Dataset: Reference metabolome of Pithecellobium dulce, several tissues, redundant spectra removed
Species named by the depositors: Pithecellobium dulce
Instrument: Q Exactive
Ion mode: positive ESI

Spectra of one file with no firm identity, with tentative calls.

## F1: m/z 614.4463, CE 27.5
57.071|100% <C4H9+>
59.050|21% <C3H7O+>
71.086|86% <C5H11+>
73.029|13% <C3H5O2+>
81.070|12% <C6H9+>
85.102|66% <C6H13+>
87.044|14% <C4H7O2+>
89.060|42% <C4H9O2+>
93.070|8% <C7H9+>
99.117|10% <C7H15+>
103.039|60% <C4H7O3+>
130.086|9%
133.086|33% <C6H13O3+>
147.065|9% <C6H11O4+>
177.112|15% <C8H17O4+>
191.091|9% <C8H15O5+>
235.117|9% <C10H19O6+>
385.206|16% <C16H33O10+>
Tentatively CCCCCCCCCCCCOCCOCCOCCOCCOCCOCCOCCOCCOCC(=O)O or a related isomer (C30H60O11, [M+NH4]+).
Chance of each structure for C30H60O11 [M+NH4]+: CCCCCCCCCCCCOCCOCCOCCOCCOCCOCCOCCOCCOCC(=O)O (69%) | not listed (31%)

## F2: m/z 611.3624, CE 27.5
67.055|28% <C5H7+>
69.071|50% <C5H9+>
81.070|100% <C6H9+>
85.029|20% <C4H5O2+>
85.065|48% <C5H9O+>
93.070|35% <C7H9+>
95.086|74% <C7H11+>
107.086|41% <C8H11+>
109.101|55% <C8H13+>
121.101|28% <C9H13+>
123.117|50% <C9H15+>
135.117|23% <C10H15+>
137.132|25% <C10H17+>
147.044|22% <C9H7O2+>
149.132|34% <C11H17+>
291.267|54%
309.278|34% <C20H37O2+>
327.288|27% <C20H39O3+>
Tentative composition C29H55O13+.

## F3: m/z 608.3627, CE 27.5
69.071|42% <C5H9+>
81.070|46% <C6H9+>
83.086|21% <C6H11+>
91.055|14% <C7H7+>
93.070|100% <C7H9+>
95.050|18% <C6H7O+>
95.086|44% <C7H11+>
105.070|14% <C8H9+>
107.086|22% <C8H11+>
109.101|26% <C8H13+>
111.081|14% <C7H11O+>
121.101|32% <C9H13+>
123.117|19% <C9H15+>
149.132|16% <C11H17+>
271.242|14% <C20H31+>
289.252|32% <C20H33O+>
307.263|100% <C20H35O2+>
325.273|49% <C20H37O3+>
Tentative composition C29H54NO12+.

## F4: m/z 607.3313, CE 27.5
67.055|25% <C5H7+>
69.071|27% <C5H9+>
81.070|100% <C6H9+>
93.070|77% <C7H9+>
95.050|56% <C6H7O+>
95.086|80% <C7H11+>
105.070|28% <C8H9+>
107.086|36% <C8H11+>
109.101|41% <C8H13+>
119.086|28% <C9H11+>
121.101|36% <C9H13+>
123.117|46% <C9H15+>
137.132|52% <C10H17+>
147.117|29% <C11H15+>
159.117|23% <C12H15+>
287.236|45% <C20H31O+>
305.247|79% <C20H33O2+>
323.257|35% <C20H35O3+>
Tentative composition C29H51O13+.

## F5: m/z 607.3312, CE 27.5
67.055|22% <C5H7+>
69.071|23% <C5H9+>
81.070|100% <C6H9+>
93.070|74% <C7H9+>
95.050|64% <C6H7O+>
95.086|75% <C7H11+>
105.070|26% <C8H9+>
107.086|30% <C8H11+>
109.101|31% <C8H13+>
119.086|22% <C9H11+>
121.101|27% <C9H13+>
123.117|42% <C9H15+>
137.132|56% <C10H17+>
147.117|31% <C11H15+>
159.117|21% <C12H15+>
287.236|48% <C20H31O+>
305.247|64% <C20H33O2+>
323.257|34% <C20H35O3+>
Tentative composition C29H51O13+.

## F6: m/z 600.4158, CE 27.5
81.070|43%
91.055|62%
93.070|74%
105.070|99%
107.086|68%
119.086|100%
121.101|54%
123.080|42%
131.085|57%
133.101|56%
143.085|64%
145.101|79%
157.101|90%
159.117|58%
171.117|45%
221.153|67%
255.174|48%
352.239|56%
Candidate ion formulas, none certain: C36H59NO4P+ (score 0.15, explains 100%). Fragments with one fitting formula: 171.117 C13H15+, 159.117 C12H15+, 157.101 C12H13+, 145.101 C11H13+, 143.085 C11H11+, 133.101 C10H13+, 131.085 C10H11+, 123.080 C8H11O+, 121.101 C9H13+, 119.086 C9H11+, 107.086 C8H11+, 105.070 C8H9+, 93.070 C7H9+, 91.055 C7H7+, 81.070 C6H9+. Often a marker: 91.055 (benzyl or tropylium); isomers are possible.

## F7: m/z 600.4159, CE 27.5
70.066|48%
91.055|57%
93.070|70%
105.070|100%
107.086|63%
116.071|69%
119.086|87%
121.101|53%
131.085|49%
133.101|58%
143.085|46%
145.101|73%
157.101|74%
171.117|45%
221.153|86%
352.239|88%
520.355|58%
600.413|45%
Candidate ion formulas, none certain: C36H59NO4P+ (score 0.15, explains 100%). Fragments with one fitting formula: 171.117 C13H15+, 157.101 C12H13+, 145.101 C11H13+, 143.085 C11H11+, 133.101 C10H13+, 131.085 C10H11+, 121.101 C9H13+, 119.086 C9H11+, 116.071 C5H10NO2+, 107.086 C8H11+, 105.070 C8H9+, 93.070 C7H9+, 91.055 C7H7+, 70.066 C4H8N+. Often a marker: 91.055 (benzyl or tropylium), 70.066 (proline immonium); isomers are possible.

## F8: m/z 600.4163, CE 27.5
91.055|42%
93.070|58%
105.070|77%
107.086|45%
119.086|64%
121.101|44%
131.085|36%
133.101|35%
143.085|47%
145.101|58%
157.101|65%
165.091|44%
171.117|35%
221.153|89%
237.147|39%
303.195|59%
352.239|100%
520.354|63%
Candidate ion formulas, none certain: C36H59NO4P+ (score 0.23, explains 96%). Fragments with one fitting formula: 171.117 C13H15+, 157.101 C12H13+, 145.101 C11H13+, 143.085 C11H11+, 133.101 C10H13+, 131.085 C10H11+, 121.101 C9H13+, 119.086 C9H11+, 107.086 C8H11+, 105.070 C8H9+, 93.070 C7H9+, 91.055 C7H7+. Often a marker: 91.055 (benzyl or tropylium); isomers are possible.

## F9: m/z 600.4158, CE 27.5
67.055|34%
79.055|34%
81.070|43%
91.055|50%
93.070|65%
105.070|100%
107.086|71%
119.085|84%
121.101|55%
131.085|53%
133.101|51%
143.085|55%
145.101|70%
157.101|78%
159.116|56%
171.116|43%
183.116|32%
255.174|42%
Candidate ion formulas, none certain: C36H59NO4P+ (score 0.15, explains 100%). Fragments with one fitting formula: 171.116 C13H15+, 159.116 C12H15+, 157.101 C12H13+, 145.101 C11H13+, 143.085 C11H11+, 133.101 C10H13+, 131.085 C10H11+, 121.101 C9H13+, 119.085 C9H11+, 107.086 C8H11+, 105.070 C8H9+, 93.070 C7H9+, 91.055 C7H7+, 81.070 C6H9+, 79.055 C6H7+, 67.055 C5H7+. Often a marker: 91.055 (benzyl or tropylium); isomers are possible.

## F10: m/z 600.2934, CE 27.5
58.996|15% <C2H3S+>
67.055|8% <C5H7+>
69.071|8% <C5H9+>
76.022|71% <C2H6NS+>
81.070|11% <C6H9+>
84.045|14% <C4H6NO+>
93.070|9% <C7H9+>
105.070|9% <C8H9+>
116.017|22% <C4H6NOS+>
144.011|13% <C5H6NO2S+>
162.022|39% <C5H8NO3S+>
179.048|100% <C5H11N2O3S+>
233.059|12%
275.200|30% <C18H27O2+>
293.210|22%
308.090|35% <C10H18N3O6S+>
368.224|12% <C20H34NO3S+>
600.294|17% <C28H46N3O9S+ (precursor)>
Tentative composition C28H46N3O9S+. Likely class: Carboxylic acids and derivatives.

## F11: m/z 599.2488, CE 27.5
93.070|7% <C7H9+>
121.101|6% <C9H13+>
134.060|5% <C8H8NO+>
136.075|6% <C8H10NO+>
138.055|15% <C7H8NO2+>
138.091|6% <C8H12NO+>
162.055|29% <C9H8NO2+>
166.050|11% <C8H8NO3+>
225.102|8% <C14H13N2O+>
243.113|6% <C14H15N2O2+>
257.128|15% <C15H17N2O2+>
271.107|7% <C15H15N2O3+>
272.115|26% <C15H16N2O3+•>
285.123|37% <C16H17N2O3+>
299.102|7% <C16H15N2O4+>
303.133|40% <C16H19N2O4+>
438.201|8% <C24H28N3O5+>
599.248|100% <C33H35N4O7+ (precursor)>
C33H35N4O7+; most likely C33H34N4O7 as [M+H]+. No structure assigned.
Chance of each structure for C33H34N4O7 [M+H]+: C=CC1=C(C)C(=Cc2[nH]c(C=C3N=C(C=C4NC(=O)C(C)=C4C4CO4)C(C)=C3CCC(=O)O)c(CCC(=O)O)c2C)NC1=O (in silico) (6%) | C=CC1=C(C)C(=Cc2[nH]c(C(=O)c3[nH]c(C=C4NC(=O)C(C)=C4CCC(=O)O)c(CCC(=O)O)c3C)c(C)c2C=C)NC1=O (3%) | C=CC1=C(C)C(=Cc2[nH]c(C(=O)c3[nH]c(C=C4NC(=O)C(C)=C4C=C)c(C)c3CCC(=O)O)c(CCC(=O)O)c2C)NC1=O (3%) | not listed (88%)

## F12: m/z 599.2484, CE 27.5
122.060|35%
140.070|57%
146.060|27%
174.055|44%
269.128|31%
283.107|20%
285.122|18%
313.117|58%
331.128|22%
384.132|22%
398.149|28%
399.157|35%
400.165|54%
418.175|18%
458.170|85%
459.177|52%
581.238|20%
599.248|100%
Candidate ion formulas, none certain: C30H41ClN2NaO7+ (score 0.13, explains 100%). Neutral losses: H2O to 581.238. Fragments with one fitting formula: 122.060 C7H8NO+.

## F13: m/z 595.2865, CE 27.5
55.055|6% <C4H7+>
57.034|6% <C3H5O+>
67.055|27% <C5H7+>
69.071|7% <C5H9+>
79.055|13% <C6H7+>
81.070|24% <C6H9+>
91.055|6% <C7H7+>
93.070|16% <C7H9+>
95.086|19% <C7H11+>
98.984|9% <H4O4P+>
105.070|4% <C8H9+>
107.086|8% <C8H11+>
109.101|7% <C8H13+>
119.086|3%
121.101|6% <C9H13+>
135.117|5% <C10H15+>
335.257|100% <C21H35O3+>
336.261|6%
Tentatively the lipid LPI 18:3 (C27H47O12P, [M+H]+).

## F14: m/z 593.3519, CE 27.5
67.055|40% <C5H7+>
69.034|30% <C4H5O+>
69.071|46% <C5H9+>
81.070|99% <C6H9+>
85.029|55% <C4H5O2+>
93.070|58% <C7H9+>
95.086|100% <C7H11+>
105.019|28% <C3H5O4+>
105.070|33% <C8H9+>
107.086|43% <C8H11+>
109.101|64% <C8H13+>
119.086|28% <C9H11+>
121.101|42% <C9H13+>
123.117|33% <C9H15+>
127.039|37% <C6H7O3+>
133.101|28% <C10H13+>
273.257|46% <C20H33+>
291.268|40% <C20H35O+>
Tentative composition C29H53O12+.

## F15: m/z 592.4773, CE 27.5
55.055|14% <C4H7+>
57.071|21% <C4H9+>
67.055|19% <C5H7+>
69.070|22% <C5H9+>
71.086|17% <C5H11+>
81.070|26% <C6H9+>
83.086|19% <C6H11+>
95.086|30% <C7H11+>
97.101|15% <C7H13+>
109.101|16% <C8H13+>
121.101|11% <C9H13+>
427.376|17%
460.226|11%
461.234|12%
465.393|29% <C29H53O4+>
483.404|23% <C29H55O5+>
533.254|32%
557.440|100% <C32H61O7+ loss of H2O + NH3>
Tentative composition C32H66NO8+.

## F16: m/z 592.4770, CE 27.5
57.071|19% <C4H9+>
67.055|12% <C5H7+>
69.070|11% <C5H9+>
71.086|14% <C5H11+>
81.070|21% <C6H9+>
85.102|10% <C6H13+>
87.044|10% <C4H7O2+>
89.060|26%
93.070|11% <C7H9+>
95.086|17% <C7H11+>
105.070|9% <C8H9+>
109.101|16% <C8H13+>
133.086|13%
399.346|15% <C24H47O4+>
437.363|17%
455.372|24%
511.396|17%
529.409|100% <C30H57O7+ loss of C2H9NO>
Tentative composition C32H66NO8+.

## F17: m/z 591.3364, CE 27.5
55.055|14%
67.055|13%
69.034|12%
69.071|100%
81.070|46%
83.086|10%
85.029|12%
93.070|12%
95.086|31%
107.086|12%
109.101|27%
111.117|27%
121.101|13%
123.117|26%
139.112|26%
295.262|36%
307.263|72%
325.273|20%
Candidate ion formulas, none certain: C29H51O12+ (score 0.73, explains 96%). If right, neutral C29H50O12, [M+H]+. Assuming C29H51O12+: assigned ions: 325.273 C20H37O3+, 307.263 C20H35O2+, 295.262 C19H35O2+, 139.112 C9H15O+, 123.117 C9H15+, 121.101 C9H13+, 111.117 C8H15+, 109.101 C8H13+, 107.086 C8H11+, 95.086 C7H11+, 93.070 C7H9+, 85.029 C4H5O2+, 83.086 C6H11+, 81.070 C6H9+, 69.071 C5H9+, 69.034 C4H5O+, 67.055 C5H7+, 55.055 C4H7+.

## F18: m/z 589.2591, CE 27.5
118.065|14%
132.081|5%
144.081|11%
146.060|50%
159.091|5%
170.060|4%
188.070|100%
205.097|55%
Candidate ion formulas, none certain: C26H41N2O13+ (score 0.38, explains 94%). Fragments with one fitting formula: 159.091 C10H11N2+, 144.081 C10H10N+, 118.065 C8H8N+.

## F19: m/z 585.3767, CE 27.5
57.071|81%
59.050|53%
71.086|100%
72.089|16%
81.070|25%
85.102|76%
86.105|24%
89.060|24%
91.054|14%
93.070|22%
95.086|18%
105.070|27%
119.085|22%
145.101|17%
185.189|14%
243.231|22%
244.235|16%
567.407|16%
Fragments with one fitting formula: 145.101 C11H13+, 119.085 C9H11+, 105.070 C8H9+, 95.086 C7H11+, 93.070 C7H9+, 91.054 C7H7+, 89.060 C4H9O2+, 85.102 C6H13+, 81.070 C6H9+, 71.086 C5H11+. Often a marker: 89.060 (polyethylene glycol unit); isomers are possible.

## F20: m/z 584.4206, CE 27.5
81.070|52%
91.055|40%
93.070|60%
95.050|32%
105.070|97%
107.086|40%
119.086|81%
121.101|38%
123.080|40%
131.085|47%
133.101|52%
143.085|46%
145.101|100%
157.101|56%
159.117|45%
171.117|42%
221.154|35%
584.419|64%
Fragments with one fitting formula: 171.117 C13H15+, 159.117 C12H15+, 157.101 C12H13+, 145.101 C11H13+, 143.085 C11H11+, 133.101 C10H13+, 131.085 C10H11+, 123.080 C8H11O+, 121.101 C9H13+, 119.086 C9H11+, 107.086 C8H11+, 105.070 C8H9+, 95.050 C6H7O+, 93.070 C7H9+, 91.055 C7H7+, 81.070 C6H9+. Often a marker: 91.055 (benzyl or tropylium); isomers are possible.

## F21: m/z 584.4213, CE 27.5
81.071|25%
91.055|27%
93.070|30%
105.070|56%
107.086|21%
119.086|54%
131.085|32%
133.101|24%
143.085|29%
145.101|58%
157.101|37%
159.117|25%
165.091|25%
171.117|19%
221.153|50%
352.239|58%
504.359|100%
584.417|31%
Candidate ion formulas, none certain: C36H59NO3P+ (score 0.11, explains 100%). Fragments with one fitting formula: 171.117 C13H15+, 159.117 C12H15+, 157.101 C12H13+, 145.101 C11H13+, 143.085 C11H11+, 133.101 C10H13+, 131.085 C10H11+, 119.086 C9H11+, 107.086 C8H11+, 105.070 C8H9+, 93.070 C7H9+, 91.055 C7H7+, 81.071 C6H9+. Often a marker: 91.055 (benzyl or tropylium); isomers are possible.

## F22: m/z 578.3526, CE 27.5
55.055|8% <C4H7+>
67.055|12% <C5H7+>
69.071|9% <C5H9+>
79.055|14% <C6H7+>
81.070|37% <C6H9+>
83.086|8% <C6H11+>
91.055|10% <C7H7+>
93.070|11% <C7H9+>
95.086|11% <C7H11+>
105.070|13% <C8H9+>
107.086|10% <C8H11+>
109.065|18% <C7H9O+>
119.085|12% <C9H11+>
133.101|9% <C10H13+>
147.117|8% <C11H15+>
275.200|24% <C18H27O2+>
349.237|100%
381.262|38%
C28H52NO11+; most likely C28H48O11 as [M+NH4]+. No structure assigned.

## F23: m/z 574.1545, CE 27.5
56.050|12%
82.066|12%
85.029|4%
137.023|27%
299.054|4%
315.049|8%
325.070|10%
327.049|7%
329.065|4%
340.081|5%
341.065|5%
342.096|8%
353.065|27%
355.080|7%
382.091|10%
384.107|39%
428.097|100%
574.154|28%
Candidate ion formulas, none certain: C27H28NO13+ (score 0.84, explains 88%). Assuming C27H28NO13+: fragment formulas: 428.097 C21H18NO9+, 384.107 C20H18NO7+, 382.091 C20H16NO7+, 353.065 C19H13O7+, 342.096 C18H16NO6+, 341.065 C18H13O7+, 340.081 C18H14NO6+, 327.049 C17H11O7+, 325.070 C18H13O6+, 315.049 C16H11O7+, 299.054 C16H11O6+, 137.023 C7H5O3+. Neutral losses: C6H10O4 to 428.097.

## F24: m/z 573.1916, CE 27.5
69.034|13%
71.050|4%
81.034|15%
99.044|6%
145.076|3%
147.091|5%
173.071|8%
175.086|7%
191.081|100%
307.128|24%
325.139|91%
Candidate ion formulas, none certain: C24H33N2O14+ (score 0.77, explains 96%). Assuming C24H33N2O14+: fragments: 325.139 C15H21N2O6+, 307.128 C15H19N2O5+, 191.081 C10H11N2O2+, 175.086 C10H11N2O+, 173.071 C10H9N2O+, 147.091 C9H11N2+, 99.044 C5H7O2+, 81.034 C5H5O+, 69.034 C4H5O+.

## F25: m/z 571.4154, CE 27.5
57.071|100% <C4H9+>
58.042|5%
59.050|34% <C3H7O+>
71.086|76% <C5H11+>
72.058|8%
85.102|64% <C6H13+>
87.045|8% <C4H7O2+>
89.060|11%
90.019|24%
99.117|13% <C7H15+>
113.133|5% <C8H17+>
117.091|9% <C6H13O2+>
155.179|11% <C11H23+>
213.221|18% <C14H29O+>
222.097|6%
271.263|8% <C17H35O2+>
284.133|6%
420.367|9%
Tentative composition C30H60NaO8+. This spectrum alone may not be enough to confirm it.
Chance of each structure for C30H60O8 [M+Na]+: CCCCCCCCCCCCCCCCCC(=O)OCCOCCOCCOCCOCCOCCO (10%) | not listed (90%)
